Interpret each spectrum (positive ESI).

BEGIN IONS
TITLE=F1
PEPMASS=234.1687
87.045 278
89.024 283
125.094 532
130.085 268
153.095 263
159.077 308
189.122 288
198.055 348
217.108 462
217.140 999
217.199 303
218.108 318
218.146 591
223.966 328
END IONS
Composition C11H24NO4+; not identified further. A better scan would help confirm this. Some main peaks are unassigned, so the spectrum may be mixed. Observed at 266 s.

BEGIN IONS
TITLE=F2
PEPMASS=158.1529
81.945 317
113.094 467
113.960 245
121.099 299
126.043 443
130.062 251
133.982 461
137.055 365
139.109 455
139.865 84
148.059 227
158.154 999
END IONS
Best ion formula, uncertain: C9H20NO+. A better scan would help confirm this. Some main peaks are unassigned, so the spectrum may be mixed. Observed at 270 s.

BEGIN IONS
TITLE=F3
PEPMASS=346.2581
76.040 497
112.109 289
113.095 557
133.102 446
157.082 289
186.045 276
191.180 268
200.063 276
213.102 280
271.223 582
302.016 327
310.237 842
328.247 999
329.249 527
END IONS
Best ion formula, uncertain: C18H36NO5+. Some main peaks are unassigned, so the spectrum may be mixed. Observed at 271 s.

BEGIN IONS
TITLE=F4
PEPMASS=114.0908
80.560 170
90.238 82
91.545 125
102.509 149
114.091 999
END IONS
Best ion formula, uncertain: C6H12NO+. A better scan would help confirm this. Observed at 274 s.

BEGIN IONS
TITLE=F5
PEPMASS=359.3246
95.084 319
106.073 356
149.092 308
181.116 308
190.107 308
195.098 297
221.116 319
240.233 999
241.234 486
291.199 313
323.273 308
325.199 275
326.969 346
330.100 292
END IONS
Best ion formula, uncertain: C20H43N2O3+. A better scan would help confirm this. Some main peaks are unassigned, so the spectrum may be mixed. Observed at 275 s.

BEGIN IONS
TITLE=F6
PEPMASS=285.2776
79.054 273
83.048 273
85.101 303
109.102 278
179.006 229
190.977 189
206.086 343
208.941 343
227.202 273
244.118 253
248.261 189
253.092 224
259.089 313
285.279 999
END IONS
Best ion formula, uncertain: C18H37O2+. A better scan would help confirm this. Some main peaks are unassigned, so the spectrum may be mixed. Observed at 280 s.

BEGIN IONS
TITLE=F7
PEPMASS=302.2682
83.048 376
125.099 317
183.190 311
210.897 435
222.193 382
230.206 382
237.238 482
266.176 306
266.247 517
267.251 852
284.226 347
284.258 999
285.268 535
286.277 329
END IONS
Best ion formula, uncertain: C17H36NO3+. Some main peaks are unassigned, so the spectrum may be mixed. Observed at 281 s.

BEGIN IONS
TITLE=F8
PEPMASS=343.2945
107.051 42
149.060 40 C9H9O2+
240.232 999 C15H30NO+
241.236 189
343.295 216 C19H39N2O3+ (precursor)
END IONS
Composition C19H39N2O3+; not identified further. A better scan would help confirm this. Observed at 283 s.

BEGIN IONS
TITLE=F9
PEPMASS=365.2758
126.052 165 C4H9NNaO2+
149.045 42
172.098 38
187.128 37
240.229 121
241.230 42
262.213 134 C15H29NNaO+
306.717 33
307.272 317
308.271 42
309.286 38 C17H38N2NaO+
321.310 50
350.256 38
365.276 999 C19H38N2NaO3+ (precursor)
END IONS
Tentatively Lauramidopropyl betaine, CCCCCCCCCCCC(=O)NCCC[N+](C)(C)CC(=O)[O-] or a related isomer (C19H38N2O3, [M+Na]+). Observed at 284 s.
Ranked candidates for C19H38N2O3 [M+Na]+: Lauramidopropyl betaine, CCCCCCCCCCCC(=O)NCCC[N+](C)(C)CC(=O)[O-], p=0.62 | none of these, p=0.38

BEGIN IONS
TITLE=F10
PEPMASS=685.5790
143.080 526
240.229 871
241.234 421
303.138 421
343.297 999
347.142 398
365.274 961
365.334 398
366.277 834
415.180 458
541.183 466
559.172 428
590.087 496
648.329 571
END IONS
Best ion formula, uncertain: C38H77N4O6+. A better scan would help confirm this. Observed at 286 s.

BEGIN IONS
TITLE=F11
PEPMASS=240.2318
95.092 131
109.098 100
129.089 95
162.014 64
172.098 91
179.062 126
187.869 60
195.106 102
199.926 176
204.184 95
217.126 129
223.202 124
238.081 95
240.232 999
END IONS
Composition C15H30NO+; not identified further. Possibly formed in the source. Observed at 287 s.

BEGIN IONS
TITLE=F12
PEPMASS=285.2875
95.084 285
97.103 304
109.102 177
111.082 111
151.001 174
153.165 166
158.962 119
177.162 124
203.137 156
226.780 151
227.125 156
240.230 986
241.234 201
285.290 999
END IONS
Composition C17H37N2O+; not identified further. A better scan would help confirm this. Observed at 287 s.

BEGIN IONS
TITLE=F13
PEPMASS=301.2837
109.098 100
139.078 101
193.928 112
218.185 88
223.140 93
237.238 91
240.030 155
240.230 999 C15H30NO+
240.285 125
241.236 173
264.176 89
291.128 108
292.160 96
301.284 458 C17H37N2O2+ (precursor)
END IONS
Likely formula C17H36N2O2 ([M+H]+, ion C17H37N2O2+). A better scan would help confirm this. Observed at 287 s.
Ranked candidates for C17H36N2O2 [M+H]+: lauramidopropyl dimethylamine oxide, CCCCCCCCCCCC(=O)NCCC[N+](C)(C)[O-], p=0.27 | N-[3-(2-hydroxyethylamino)propyl]dodecanamide, CCCCCCCCCCCC(=O)NCCCNCCO, p=0.09 | N-[3-(1-hydroxyethylamino)propyl]dodecanamide, CCCCCCCCCCCC(=O)NCCCNC(C)O, p=0.04 | N-[3-(2-aminoethoxy)propyl]dodecanamide, CCCCCCCCCCCC(=O)NCCCOCCN, p=0.04 | N-[2-(2-hydroxyethylamino)ethyl]tridecanamide, CCCCCCCCCCCCC(=O)NCCNCCO, p=0.04 | none of these, p=0.52

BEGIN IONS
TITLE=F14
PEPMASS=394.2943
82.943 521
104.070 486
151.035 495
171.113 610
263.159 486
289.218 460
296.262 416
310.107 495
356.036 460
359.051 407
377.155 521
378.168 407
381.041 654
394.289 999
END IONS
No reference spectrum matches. No confident formula. Low-mass fragments fit 104.070 C4H10NO2+. Observed at 289 s.

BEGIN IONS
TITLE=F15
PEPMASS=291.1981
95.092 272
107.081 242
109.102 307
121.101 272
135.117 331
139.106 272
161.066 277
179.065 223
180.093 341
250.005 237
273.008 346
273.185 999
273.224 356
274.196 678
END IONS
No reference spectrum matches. No confident formula. Precursor loses H2O to 273.185. Low-mass fragments fit 121.101 C9H13+, 109.102 C8H13+. Observed at 291 s.

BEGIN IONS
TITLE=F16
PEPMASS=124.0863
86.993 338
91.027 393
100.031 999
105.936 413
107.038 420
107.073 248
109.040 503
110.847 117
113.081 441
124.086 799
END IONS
Composition C6H10N3+; not identified further. A better scan would help confirm this. Some main peaks are unassigned, so the spectrum may be mixed. Observed at 292 s.

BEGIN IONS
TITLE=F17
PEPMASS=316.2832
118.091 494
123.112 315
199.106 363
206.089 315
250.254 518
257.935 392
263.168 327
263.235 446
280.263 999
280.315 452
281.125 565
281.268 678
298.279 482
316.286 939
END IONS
Best ion formula, uncertain: C18H38NO3+. Some main peaks are unassigned, so the spectrum may be mixed. Observed at 294 s.

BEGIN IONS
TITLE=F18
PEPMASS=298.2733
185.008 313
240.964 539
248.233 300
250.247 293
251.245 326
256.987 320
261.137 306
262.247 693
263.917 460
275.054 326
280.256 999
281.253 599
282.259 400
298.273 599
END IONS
Best ion formula, uncertain: C18H36NO2+. Some main peaks are unassigned, so the spectrum may be mixed. Observed at 296 s.

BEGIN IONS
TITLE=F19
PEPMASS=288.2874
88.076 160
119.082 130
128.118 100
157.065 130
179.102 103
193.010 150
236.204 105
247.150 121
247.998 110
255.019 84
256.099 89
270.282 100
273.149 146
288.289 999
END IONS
Best ion formula, uncertain: C17H38NO2+. This spectrum alone may not be enough to confirm it. Observed at 297 s.

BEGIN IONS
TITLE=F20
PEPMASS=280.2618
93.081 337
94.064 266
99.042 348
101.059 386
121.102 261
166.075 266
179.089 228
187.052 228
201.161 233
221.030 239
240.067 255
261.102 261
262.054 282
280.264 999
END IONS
Best ion formula, uncertain: C18H34NO+. A better scan would help confirm this. Some main peaks are unassigned, so the spectrum may be mixed. Observed at 297 s.

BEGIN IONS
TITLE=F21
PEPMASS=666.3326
155.071 164 C8H11O3+
173.079 231 C8H13O4+
217.105 280 C10H17O5+
218.108 83
266.102 75 C13H16NO5+
311.923 79
345.149 103 C23H21O3+
348.009 76
389.174 122
605.280 222 C28H45O14+
606.282 97
649.305 863 C30H49O15+
650.309 258
666.333 999 C30H52NO15+ (precursor)
END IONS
Likely formula C30H48O15 ([M+NH4]+, ion C30H52NO15+). A better scan would help confirm this. Observed at 298 s.
Ranked candidates for C30H48O15 [M+NH4]+: O=C1CCCCC(=O)OCCOCCOC(=O)CCCCC(=O)OCCOCCOC(=O)CCCCC(=O)OCCOCCO1 (in silico), p=0.17 | none of these, p=0.83

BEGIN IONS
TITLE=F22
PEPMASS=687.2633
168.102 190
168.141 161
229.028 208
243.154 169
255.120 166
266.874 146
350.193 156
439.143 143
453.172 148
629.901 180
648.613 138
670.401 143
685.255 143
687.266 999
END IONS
Best ion formula, uncertain: C30H48KO15+. Another ion of the same compound would help confirm this. Observed at 298 s.

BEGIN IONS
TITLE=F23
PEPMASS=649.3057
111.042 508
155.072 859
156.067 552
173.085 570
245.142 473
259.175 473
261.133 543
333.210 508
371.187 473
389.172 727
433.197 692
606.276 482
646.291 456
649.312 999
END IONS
Best ion formula, uncertain: C30H49O15+. Another ion of the same compound would help confirm this. Some main peaks are unassigned, so the spectrum may be mixed. Observed at 301 s.

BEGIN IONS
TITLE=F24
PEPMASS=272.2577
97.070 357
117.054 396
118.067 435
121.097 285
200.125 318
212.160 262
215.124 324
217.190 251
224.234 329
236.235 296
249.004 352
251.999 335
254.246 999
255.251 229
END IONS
Best ion formula, uncertain: C16H34NO2+. Some main peaks are unassigned, so the spectrum may be mixed. Observed at 301 s.

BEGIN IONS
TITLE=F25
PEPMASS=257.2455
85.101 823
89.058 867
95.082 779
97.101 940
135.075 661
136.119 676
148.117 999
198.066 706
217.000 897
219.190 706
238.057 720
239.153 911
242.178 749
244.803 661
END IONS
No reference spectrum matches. No confident formula. Low-mass fragments fit 97.101 C7H13+, 85.101 C6H13+. Observed at 301 s.

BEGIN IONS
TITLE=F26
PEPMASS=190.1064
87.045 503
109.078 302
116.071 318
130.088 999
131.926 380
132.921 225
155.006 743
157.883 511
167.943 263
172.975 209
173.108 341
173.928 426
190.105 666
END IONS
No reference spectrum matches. No confident formula. Low-mass fragments fit 116.071 C5H10NO2+, 87.045 C4H7O2+. Observed at 302 s.

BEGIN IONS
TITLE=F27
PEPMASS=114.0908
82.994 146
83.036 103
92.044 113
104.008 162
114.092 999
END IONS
Best ion formula, uncertain: C6H12NO+. A better scan would help confirm this. Observed at 307 s.

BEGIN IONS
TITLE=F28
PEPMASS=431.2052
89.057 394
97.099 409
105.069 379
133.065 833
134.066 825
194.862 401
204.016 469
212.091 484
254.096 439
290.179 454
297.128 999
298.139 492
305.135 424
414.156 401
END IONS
Composition C24H31O7+; not identified further. A better scan would help confirm this. Some main peaks are unassigned, so the spectrum may be mixed. Observed at 307 s.

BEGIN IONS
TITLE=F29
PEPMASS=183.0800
105.033 592 C7H5O+
183.080 999 C13H11O+ (precursor)
END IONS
Likely formula C13H10O ([M+H]+, ion C13H11O+). A better scan would help confirm this. Observed at 311 s.
Ranked candidates for C13H10O [M+H]+: Benzophenone, O=C(c1ccccc1)c1ccccc1, p=0.19 | Atractylodin, CC=CC#CC#CC=Cc1ccco1, p=0.03 | none of these, p=0.78

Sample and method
Organism: Homo sapiens
Instrument: maXis
Material: skin swab, Face
Time: week 0
Treatment: personal products before study
Method: C18 positive ESI, maXis Q-TOF
Clinical group: healthy
Project: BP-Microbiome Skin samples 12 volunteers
